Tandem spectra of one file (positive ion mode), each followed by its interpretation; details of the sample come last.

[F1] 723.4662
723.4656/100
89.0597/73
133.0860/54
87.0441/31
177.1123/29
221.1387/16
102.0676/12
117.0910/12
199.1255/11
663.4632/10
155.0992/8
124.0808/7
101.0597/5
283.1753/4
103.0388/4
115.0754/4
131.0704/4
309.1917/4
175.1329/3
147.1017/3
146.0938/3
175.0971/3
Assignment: Small ions: 131.0704 C6H11O3+, 117.0910 C6H13O2+, 115.0754 C6H11O2+, 103.0388 C4H7O3+, 101.0597 C5H9O2+, 89.0597 C4H9O2+, 87.0441 C4H7O2+. Often a marker: 89.0597 (polyethylene glycol unit); isomers are possible. No confident formula. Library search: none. Observed at 666 s.

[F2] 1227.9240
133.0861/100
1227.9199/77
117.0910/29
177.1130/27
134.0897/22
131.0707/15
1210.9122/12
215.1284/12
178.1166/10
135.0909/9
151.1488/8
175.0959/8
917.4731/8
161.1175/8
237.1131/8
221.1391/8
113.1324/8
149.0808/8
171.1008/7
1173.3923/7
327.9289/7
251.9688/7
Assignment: Small ions: 161.1175 C8H17O3+, 151.1488 C11H19+, 131.0707 C6H11O3+, 117.0910 C6H13O2+, 113.1324 C8H17+. No confident formula. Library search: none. Observed at 779 s.

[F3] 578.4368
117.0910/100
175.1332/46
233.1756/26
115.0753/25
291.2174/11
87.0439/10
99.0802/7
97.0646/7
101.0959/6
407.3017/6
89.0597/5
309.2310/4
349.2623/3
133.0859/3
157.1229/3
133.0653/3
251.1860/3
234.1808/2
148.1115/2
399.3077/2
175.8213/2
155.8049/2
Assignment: Small ions: 117.0910 C6H13O2+, 115.0753 C6H11O2+, 101.0959 C6H13O+, 97.0646 C6H9O+, 89.0597 C4H9O2+, 87.0439 C4H7O2+. No confident formula. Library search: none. Observed at 665 s.

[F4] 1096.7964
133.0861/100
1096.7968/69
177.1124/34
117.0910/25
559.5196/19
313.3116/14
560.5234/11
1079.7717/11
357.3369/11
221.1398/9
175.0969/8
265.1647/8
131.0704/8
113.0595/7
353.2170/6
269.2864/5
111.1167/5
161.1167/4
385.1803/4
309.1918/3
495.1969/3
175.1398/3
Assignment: Ion C54H114NO20+, likely [M+NH4]+ of C54H110O20; structure open. (p = 0.74). Observed at 716 s.
Structure candidates for C54H110O20 [M+NH4]+, most likely first: CCCCCCCCCCCCCCCCOCCOCCOCCOCCOCCOCCOCCOCCOCCOCCOCCOCCOCCOCCOCCOCCOCCOCCOCCO 0.45; something else 0.55
Assigned peaks: 1096.7968 precursor; 357.3369 C22H45O3+; 353.2170 C16H33O8+; 265.1647 C12H25O6+; 177.1124 C8H17O4+; 175.0969 C8H15O4+; 161.1167 C8H17O3+; 131.0704 C6H11O3+; 117.0910 C6H13O2+; 113.0595 C6H9O2+; 111.1167 C8H15+

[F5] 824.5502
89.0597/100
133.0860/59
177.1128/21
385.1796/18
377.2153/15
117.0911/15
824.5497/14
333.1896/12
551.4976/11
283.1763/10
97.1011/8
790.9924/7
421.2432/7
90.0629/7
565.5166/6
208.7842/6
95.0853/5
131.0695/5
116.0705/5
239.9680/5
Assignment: Small ions: 117.0911 C6H13O2+, 97.1011 C7H13+, 95.0853 C7H11+, 89.0597 C4H9O2+. Often a marker: 89.0597 (polyethylene glycol unit); isomers are possible. No confident formula. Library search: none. Observed at 706 s.

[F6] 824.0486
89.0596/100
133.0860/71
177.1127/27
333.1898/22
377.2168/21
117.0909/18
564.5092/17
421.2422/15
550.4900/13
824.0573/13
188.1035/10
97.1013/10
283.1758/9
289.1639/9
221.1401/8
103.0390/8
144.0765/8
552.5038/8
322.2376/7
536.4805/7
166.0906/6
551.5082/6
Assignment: Small ions: 144.0765 C5H10N3O2+, 117.0909 C6H13O2+, 103.0390 C4H7O3+, 97.1013 C7H13+, 89.0596 C4H9O2+. Often a marker: 89.0596 (polyethylene glycol unit); isomers are possible. No confident formula. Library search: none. Observed at 706 s.

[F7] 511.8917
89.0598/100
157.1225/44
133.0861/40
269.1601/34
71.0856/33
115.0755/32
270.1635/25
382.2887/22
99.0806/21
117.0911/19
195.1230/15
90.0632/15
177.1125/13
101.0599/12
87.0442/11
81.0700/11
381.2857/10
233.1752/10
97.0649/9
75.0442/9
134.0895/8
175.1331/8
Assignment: Small ions: 157.1225 C9H17O2+, 117.0911 C6H13O2+, 115.0755 C6H11O2+, 101.0599 C5H9O2+, 99.0806 C6H11O+, 97.0649 C6H9O+, 89.0598 C4H9O2+, 87.0442 C4H7O2+, 81.0700 C6H9+, 75.0442 C3H7O2+, 71.0856 C5H11+. Often a marker: 89.0598 (polyethylene glycol unit); isomers are possible. No confident formula. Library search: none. Observed at 688 s.

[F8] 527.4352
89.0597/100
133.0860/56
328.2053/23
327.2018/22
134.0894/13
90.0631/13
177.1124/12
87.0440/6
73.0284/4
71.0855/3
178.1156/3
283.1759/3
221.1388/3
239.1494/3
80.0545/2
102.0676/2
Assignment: Ion C27H60NO8+, likely [M+NH4]+ of C27H56O8; structure open. The selected precursor is its M+1 isotope peak. (p = 0.88). Observed at 765 s.

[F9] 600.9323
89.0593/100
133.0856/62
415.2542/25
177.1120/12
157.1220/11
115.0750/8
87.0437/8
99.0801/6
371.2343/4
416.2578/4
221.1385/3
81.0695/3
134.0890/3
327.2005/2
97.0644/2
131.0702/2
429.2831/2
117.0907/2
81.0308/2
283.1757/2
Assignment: Small ions: 89.0593 C4H9O2+, 87.0437 C4H7O2+. Often a marker: 89.0593 (polyethylene glycol unit); isomers are possible. No confident formula. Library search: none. Observed at 716 s.

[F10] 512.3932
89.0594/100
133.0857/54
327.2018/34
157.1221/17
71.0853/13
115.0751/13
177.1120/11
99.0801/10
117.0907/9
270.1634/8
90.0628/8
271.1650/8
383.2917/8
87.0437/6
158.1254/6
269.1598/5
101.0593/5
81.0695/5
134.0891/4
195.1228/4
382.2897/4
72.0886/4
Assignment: Small ions: 89.0594 C4H9O2+, 87.0437 C4H7O2+, 71.0853 C5H11+. Often a marker: 89.0594 (polyethylene glycol unit); isomers are possible. No confident formula. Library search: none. Observed at 688 s.

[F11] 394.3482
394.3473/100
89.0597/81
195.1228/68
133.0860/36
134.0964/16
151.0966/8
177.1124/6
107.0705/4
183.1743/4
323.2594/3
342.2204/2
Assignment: Small ions: 151.0966 C6H15O4+, 134.0964 C9H12N+, 107.0705 C4H11O3+, 89.0597 C4H9O2+. Often a marker: 89.0597 (polyethylene glycol unit); isomers are possible. No confident formula. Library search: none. Observed at 779 s.

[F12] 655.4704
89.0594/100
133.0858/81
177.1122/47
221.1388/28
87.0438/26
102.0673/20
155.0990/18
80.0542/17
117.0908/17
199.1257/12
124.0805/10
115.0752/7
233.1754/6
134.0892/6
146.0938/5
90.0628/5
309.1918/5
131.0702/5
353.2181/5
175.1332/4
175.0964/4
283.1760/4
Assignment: Small ions: 117.0908 C6H13O2+, 115.0752 C6H11O2+, 89.0594 C4H9O2+, 87.0438 C4H7O2+. Often a marker: 89.0594 (polyethylene glycol unit); isomers are possible. No confident formula. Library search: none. Observed at 684 s.

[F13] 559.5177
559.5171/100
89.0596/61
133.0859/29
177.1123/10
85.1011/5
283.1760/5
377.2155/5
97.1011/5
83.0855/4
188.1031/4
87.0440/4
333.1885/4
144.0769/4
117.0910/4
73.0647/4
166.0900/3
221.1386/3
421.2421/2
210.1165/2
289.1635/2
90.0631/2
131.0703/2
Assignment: Tentatively N-[2-(hexadecanoylamino)ethyl]hexadecanamide, CCCCCCCCCCCCCCCC(=O)NCCNC(=O)CCCCCCCCCCCCCCC or a related isomer (C34H68N2O2, [M+Na]+). This ion alone may not settle the call. (p = 0.67). Observed at 715 s.
Assigned peaks: 559.5171 precursor; 117.0910 C6H13O2+; 97.1011 C7H13+; 87.0440 C4H7O2+; 85.1011 C6H13+; 83.0855 C6H11+; 73.0647 C4H9O+

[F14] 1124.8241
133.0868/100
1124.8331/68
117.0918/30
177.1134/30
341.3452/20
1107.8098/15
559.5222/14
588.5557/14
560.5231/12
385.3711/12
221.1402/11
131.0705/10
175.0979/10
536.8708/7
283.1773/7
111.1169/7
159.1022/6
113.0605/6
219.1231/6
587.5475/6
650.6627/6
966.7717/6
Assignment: Small ions: 159.1022 C8H15O3+, 131.0705 C6H11O3+, 113.0605 C6H9O2+, 111.1169 C8H15+. No confident formula. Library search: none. Observed at 762 s.

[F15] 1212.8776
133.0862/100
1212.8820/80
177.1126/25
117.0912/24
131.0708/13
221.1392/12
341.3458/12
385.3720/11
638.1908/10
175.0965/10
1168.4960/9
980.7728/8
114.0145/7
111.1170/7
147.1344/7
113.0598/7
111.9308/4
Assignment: Ion C60H126NO22+, likely [M+NH4]+ of C60H122O22; structure open. (p = 0.86). Observed at 760 s.
Structure candidates for C60H122O22 [M+NH4]+, most likely first: CCCCCCCCCCCCCCCCCCOCCOCCOCCOCCOCCOCCOCCOCCOCCOCCOCCOCCOCCOCCOCCOCCOCCOCCOCCOCCOCCO 0.49; something else 0.51
Assigned peaks: 1212.8820 precursor; 385.3720 C27H47N+•; 221.1392 C10H21O5+; 177.1126 C8H17O4+; 175.0965 C8H15O4+; 131.0708 C6H11O3+; 117.0912 C6H13O2+; 113.0598 C6H9O2+; 111.1170 C8H15+

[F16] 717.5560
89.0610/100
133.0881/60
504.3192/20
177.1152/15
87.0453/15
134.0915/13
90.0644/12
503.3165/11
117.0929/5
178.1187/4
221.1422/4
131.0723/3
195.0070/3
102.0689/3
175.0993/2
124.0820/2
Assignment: Tentative composition C36H78NO12+. The selected precursor is its M+1 isotope peak. Observed at 764 s.

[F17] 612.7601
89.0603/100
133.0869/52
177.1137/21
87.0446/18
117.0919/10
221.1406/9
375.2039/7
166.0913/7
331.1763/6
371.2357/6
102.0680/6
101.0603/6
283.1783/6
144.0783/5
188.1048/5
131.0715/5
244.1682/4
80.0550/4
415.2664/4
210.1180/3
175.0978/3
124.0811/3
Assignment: Small ions: 101.0603 C5H9O2+, 89.0603 C4H9O2+, 87.0446 C4H7O2+. Often a marker: 89.0603 (polyethylene glycol unit); isomers are possible. No confident formula. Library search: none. Observed at 746 s.

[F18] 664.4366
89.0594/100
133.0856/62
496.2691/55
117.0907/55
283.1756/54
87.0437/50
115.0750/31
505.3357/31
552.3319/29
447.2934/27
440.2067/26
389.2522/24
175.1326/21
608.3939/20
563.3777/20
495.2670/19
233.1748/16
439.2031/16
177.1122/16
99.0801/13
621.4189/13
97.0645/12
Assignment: Small ions: 89.0594 C4H9O2+, 87.0437 C4H7O2+. Often a marker: 89.0594 (polyethylene glycol unit); isomers are possible. No confident formula. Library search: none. Observed at 758 s.

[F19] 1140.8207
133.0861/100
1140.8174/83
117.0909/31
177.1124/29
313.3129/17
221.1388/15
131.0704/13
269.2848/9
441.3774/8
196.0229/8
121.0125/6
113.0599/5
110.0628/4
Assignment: Tentatively Polyethylene glycol cetyl ether, CCCCCCCCCCCCCCCCOCCOCCOCCOCCOCCOCCOCCOCCOCCOCCOCCOCCOCCOCCOCCOCCOCCOCCOCCOCCO or a related isomer (C56H114O21, [M+NH4]+). (p = 0.50). Observed at 715 s.
Structure candidates for C56H114O21 [M+NH4]+, most likely first: Polyethylene glycol cetyl ether, CCCCCCCCCCCCCCCCOCCOCCOCCOCCOCCOCCOCCOCCOCCOCCOCCOCCOCCOCCOCCOCCOCCOCCOCCOCCO 0.50; CC(C)CCCCCCCCCCCCCOCCOCCOCCOCCOCCOCCOCCOCCOCCOCCOCCOCCOCCOCCOCCOCCOCCOCCOCCOCCO 0.03; something else 0.47
Assigned peaks: 1140.8174 precursor; 269.2848 C18H37O+; 221.1388 C10H21O5+; 177.1124 C8H17O4+; 131.0704 C6H11O3+; 121.0125 C3H5O5+; 117.0909 C6H13O2+; 113.0599 C6H9O2+

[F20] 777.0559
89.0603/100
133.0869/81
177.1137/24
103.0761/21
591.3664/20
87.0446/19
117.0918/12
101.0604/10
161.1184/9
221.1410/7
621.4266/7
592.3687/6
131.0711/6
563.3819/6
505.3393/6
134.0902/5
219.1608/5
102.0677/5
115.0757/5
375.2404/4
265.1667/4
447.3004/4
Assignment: Small ions: 103.0761 C5H11O2+, 101.0604 C5H9O2+, 89.0603 C4H9O2+, 87.0446 C4H7O2+. Often a marker: 89.0603 (polyethylene glycol unit); isomers are possible. No confident formula. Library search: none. Observed at 745 s.

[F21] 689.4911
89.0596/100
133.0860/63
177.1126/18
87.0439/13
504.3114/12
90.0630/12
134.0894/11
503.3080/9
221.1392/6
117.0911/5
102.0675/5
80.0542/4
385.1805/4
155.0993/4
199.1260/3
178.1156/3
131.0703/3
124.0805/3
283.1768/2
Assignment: Small ions: 89.0596 C4H9O2+, 87.0439 C4H7O2+. Often a marker: 89.0596 (polyethylene glycol unit); isomers are possible. No confident formula. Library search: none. Observed at 695 s.

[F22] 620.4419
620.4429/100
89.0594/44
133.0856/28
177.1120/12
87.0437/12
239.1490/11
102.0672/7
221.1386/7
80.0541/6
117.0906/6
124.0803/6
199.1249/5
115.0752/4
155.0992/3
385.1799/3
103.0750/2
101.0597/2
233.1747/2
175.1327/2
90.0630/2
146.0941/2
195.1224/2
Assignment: Small ions: 115.0752 C6H11O2+, 89.0594 C4H9O2+, 87.0437 C4H7O2+. Often a marker: 89.0594 (polyethylene glycol unit); isomers are possible. No confident formula. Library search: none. Observed at 687 s.

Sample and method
Species: Escherichia coli
Acquired on: Orbitrap ID-X
Extract: XAD resin
Method: Orbitrap ID-X LC-MS/MS
Data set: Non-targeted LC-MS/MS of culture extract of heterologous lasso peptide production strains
Keywords: Lasso Peptides, Heterologous Production, Natural Products
